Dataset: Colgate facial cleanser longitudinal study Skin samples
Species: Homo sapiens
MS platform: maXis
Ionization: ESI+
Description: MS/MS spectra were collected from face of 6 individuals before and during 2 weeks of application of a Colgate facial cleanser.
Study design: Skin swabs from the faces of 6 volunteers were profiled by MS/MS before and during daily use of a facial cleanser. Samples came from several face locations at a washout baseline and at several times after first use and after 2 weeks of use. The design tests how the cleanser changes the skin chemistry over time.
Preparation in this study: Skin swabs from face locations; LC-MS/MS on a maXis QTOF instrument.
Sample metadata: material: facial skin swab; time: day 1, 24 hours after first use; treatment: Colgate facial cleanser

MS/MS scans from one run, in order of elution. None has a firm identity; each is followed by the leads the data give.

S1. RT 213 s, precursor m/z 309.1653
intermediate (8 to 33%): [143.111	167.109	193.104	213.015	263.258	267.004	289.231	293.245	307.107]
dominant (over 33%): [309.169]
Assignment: No confident formula. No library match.

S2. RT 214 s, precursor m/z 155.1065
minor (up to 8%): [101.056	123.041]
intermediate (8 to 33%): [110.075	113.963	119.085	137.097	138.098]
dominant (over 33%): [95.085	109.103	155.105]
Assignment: Composition C9H15O2+; not identified further. A better scan would help confirm this.

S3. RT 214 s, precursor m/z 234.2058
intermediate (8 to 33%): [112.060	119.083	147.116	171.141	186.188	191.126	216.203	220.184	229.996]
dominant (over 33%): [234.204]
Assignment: Tentative composition C12H28NO3+. A better scan would help confirm this.

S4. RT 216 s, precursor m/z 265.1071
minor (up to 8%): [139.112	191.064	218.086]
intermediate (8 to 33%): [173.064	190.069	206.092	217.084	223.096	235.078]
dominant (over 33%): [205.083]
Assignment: Composition C14H17O5+; not identified further. A better scan would help confirm this. Much of the strong signal is not assigned to this ion.

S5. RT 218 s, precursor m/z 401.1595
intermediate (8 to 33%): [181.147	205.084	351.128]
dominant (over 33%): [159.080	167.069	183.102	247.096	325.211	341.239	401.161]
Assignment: Tentative composition C22H25O7+.

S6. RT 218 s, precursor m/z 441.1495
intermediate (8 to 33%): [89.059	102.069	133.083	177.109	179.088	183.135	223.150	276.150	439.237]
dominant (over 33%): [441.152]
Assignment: Tentative composition C22H26NaO8+. A better scan would help confirm this.

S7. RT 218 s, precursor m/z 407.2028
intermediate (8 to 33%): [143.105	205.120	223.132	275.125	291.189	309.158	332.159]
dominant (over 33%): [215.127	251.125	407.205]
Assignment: Tentative composition C22H31O7+. A better scan would help confirm this. Much of the strong signal is not assigned to this ion.

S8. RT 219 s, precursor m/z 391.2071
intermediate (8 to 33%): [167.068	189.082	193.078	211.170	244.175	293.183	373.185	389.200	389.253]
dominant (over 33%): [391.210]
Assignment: Tentative composition C20H32NaO6+. A better scan would help confirm this.

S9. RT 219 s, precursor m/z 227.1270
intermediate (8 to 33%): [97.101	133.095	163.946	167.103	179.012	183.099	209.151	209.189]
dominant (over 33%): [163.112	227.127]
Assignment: Tentative composition C12H19O4+.

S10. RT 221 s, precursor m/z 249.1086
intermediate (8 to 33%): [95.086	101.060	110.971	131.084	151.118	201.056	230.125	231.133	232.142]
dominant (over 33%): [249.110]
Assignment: Tentative composition C12H18NaO4+. A better scan would help confirm this.

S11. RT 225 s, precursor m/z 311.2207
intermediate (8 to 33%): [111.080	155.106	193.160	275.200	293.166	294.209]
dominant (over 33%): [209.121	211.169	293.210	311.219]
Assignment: Composition C18H31O4+; not identified further.

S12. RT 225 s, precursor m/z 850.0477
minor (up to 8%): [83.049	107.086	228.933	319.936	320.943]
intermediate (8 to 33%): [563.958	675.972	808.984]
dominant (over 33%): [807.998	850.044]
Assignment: Losses from the precursor: C3H6 to 807.998. By mass alone: 107.086 C8H11+. No confident formula. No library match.

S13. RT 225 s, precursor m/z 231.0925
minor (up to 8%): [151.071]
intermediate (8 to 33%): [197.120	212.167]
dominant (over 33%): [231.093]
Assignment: Tentative composition C13H15N2S+. A better scan would help confirm this.

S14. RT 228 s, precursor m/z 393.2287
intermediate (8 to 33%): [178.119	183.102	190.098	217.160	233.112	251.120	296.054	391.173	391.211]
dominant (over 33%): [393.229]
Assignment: Tentative composition C22H33O6+. A better scan would help confirm this.

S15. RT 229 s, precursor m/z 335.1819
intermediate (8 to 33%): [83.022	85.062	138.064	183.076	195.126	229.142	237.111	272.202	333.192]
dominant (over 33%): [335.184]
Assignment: Tentative composition C17H28NaO5+. A better scan would help confirm this.

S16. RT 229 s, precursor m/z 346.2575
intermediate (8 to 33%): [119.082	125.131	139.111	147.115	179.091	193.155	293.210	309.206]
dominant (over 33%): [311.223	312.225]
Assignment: Tentative composition C18H36NO5+. Much of the strong signal is not assigned to this ion.

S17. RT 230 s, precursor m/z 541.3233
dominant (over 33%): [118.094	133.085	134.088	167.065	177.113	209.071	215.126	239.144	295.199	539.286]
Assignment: Tentative composition C25H49O12+. A better scan would help confirm this. Much of the strong signal is not assigned to this ion.

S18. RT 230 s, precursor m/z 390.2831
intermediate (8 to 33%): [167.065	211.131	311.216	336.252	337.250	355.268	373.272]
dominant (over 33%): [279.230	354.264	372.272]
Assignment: Tentative composition C20H40NO6+.
Peaks: 211.131 = C12H19O3+; 279.230 = C18H31O2+; 336.252 = C20H34NO3+ (3 H2O lost); 354.264 = C20H36NO4+ (2 H2O lost); 372.272 = C20H38NO5+ (H2O lost)
Chance of each structure for C20H39NO6 [M+H]+: sphingofungin B, CCCCCCC(O)CCCCCCC=CC(O)C(O)C(O)C(N)C(=O)O, p=0.32; other, p=0.68

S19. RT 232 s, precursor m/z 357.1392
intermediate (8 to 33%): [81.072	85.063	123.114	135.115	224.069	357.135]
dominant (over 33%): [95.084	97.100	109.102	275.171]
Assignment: By mass alone: 109.102 C8H13+, 97.100 C7H13+. No confident formula. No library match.

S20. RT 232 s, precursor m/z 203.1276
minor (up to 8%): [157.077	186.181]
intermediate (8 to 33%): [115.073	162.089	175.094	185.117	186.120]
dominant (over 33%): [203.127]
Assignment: Tentative composition C10H19O4+.

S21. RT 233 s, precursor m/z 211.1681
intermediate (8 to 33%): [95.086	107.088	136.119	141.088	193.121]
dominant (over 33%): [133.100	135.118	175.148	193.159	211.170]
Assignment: Composition C13H23O2+; not identified further. A better scan would help confirm this.

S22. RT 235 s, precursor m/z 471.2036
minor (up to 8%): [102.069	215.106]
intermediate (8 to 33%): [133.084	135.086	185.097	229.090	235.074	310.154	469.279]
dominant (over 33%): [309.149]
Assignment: Ion C26H31O8+, likely [M+H]+ of C26H30O8; structure open. A better scan would help confirm this.
Peaks: 215.106 = C14H15O2+; 229.090 = C7H17O8+; 235.074 = C16H11O2+; 309.149 = C20H21O3+

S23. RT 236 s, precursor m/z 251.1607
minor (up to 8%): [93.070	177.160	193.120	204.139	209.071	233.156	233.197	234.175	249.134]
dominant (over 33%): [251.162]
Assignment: Tentative composition C13H24NaO3+. A better scan would help confirm this.

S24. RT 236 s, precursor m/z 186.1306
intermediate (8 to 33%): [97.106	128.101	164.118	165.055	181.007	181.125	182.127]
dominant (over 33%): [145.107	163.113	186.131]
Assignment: No confident formula. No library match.

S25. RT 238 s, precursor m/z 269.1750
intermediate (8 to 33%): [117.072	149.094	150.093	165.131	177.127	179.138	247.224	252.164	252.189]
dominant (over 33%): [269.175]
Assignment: Composition C15H25O4+; not identified further. A better scan would help confirm this.

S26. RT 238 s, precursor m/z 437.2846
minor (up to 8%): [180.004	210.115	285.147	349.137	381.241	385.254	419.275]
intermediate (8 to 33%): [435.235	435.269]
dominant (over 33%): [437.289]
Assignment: Losses from the precursor: H2O to 419.275. No confident formula. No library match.

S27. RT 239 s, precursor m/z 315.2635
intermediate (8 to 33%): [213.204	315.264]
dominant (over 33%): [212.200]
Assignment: [M+H]+ of C17H34N2O3; best candidate, uncertain: 2-[3-(decanoylamino)propyl-dimethylazaniumyl]acetate, CCCCCCCCCC(=O)NCCC[N+](C)(C)CC(=O)[O-].
Peaks: 212.200 = C13H26NO+; 315.264 = precursor
Chance of each structure for C17H34N2O3 [M+H]+: 2-[3-(decanoylamino)propyl-dimethylazaniumyl]acetate, CCCCCCCCCC(=O)NCCC[N+](C)(C)CC(=O)[O-], p=0.53; other, p=0.47

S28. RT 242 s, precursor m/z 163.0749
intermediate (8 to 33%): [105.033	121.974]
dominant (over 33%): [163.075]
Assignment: Ion C10H11O2+, likely [M+H]+ of C10H10O2; structure open. A better scan would help confirm this.
Peaks: 105.033 = C7H5O+ (C3H6O lost); 163.075 = precursor
Chance of each structure for C10H10O2 [M+H]+: Benzoylacetone, CC(=O)CC(=O)c1ccccc1, p=0.28; Allyl benzoate, C=CCOC(=O)c1ccccc1, p=0.08; [6-(2-methoxyethenyl)cyclohexa-2,4-dien-1-ylidene]methanone, COC=CC1C=CC=CC1=C=O, p=0.07; 4-(3-methoxyprop-1-ynyl)phenol, COCC#Cc1ccc(O)cc1, p=0.03; other, p=0.54

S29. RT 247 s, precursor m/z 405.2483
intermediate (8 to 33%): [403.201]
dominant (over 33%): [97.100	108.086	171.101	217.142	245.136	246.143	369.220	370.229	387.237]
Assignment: Composition C20H37O8+; not identified further. A better scan would help confirm this.

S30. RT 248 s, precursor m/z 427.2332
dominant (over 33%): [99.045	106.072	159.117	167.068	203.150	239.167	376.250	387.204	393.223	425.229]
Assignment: Tentative composition C20H36NaO8+. This ion alone may not settle the call.

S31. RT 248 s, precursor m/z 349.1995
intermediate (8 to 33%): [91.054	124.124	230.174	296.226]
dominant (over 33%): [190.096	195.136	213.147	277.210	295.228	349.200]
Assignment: Tentative composition C20H29O5+. A better scan would help confirm this. Much of the strong signal is not assigned to this ion.

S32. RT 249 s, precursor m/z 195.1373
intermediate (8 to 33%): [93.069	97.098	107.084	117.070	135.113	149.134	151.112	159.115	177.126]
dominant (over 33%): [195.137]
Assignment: Composition C12H19O2+; not identified further. A better scan would help confirm this.

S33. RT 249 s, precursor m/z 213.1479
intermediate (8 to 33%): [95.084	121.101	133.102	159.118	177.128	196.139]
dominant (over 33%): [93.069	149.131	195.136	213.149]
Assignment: Composition C12H21O3+; not identified further. A better scan would help confirm this.

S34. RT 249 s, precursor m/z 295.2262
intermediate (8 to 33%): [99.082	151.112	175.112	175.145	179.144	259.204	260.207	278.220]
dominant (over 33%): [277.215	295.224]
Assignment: Ion C18H31O3+, likely [M+H]+ of C18H30O3; structure open.
Peaks: 99.082 = C6H11O+; 151.112 = C10H15O+; 179.144 = C12H19O+; 259.204 = C18H27O+ (2 H2O lost); 277.215 = C18H29O2+ (H2O lost); 295.224 = precursor
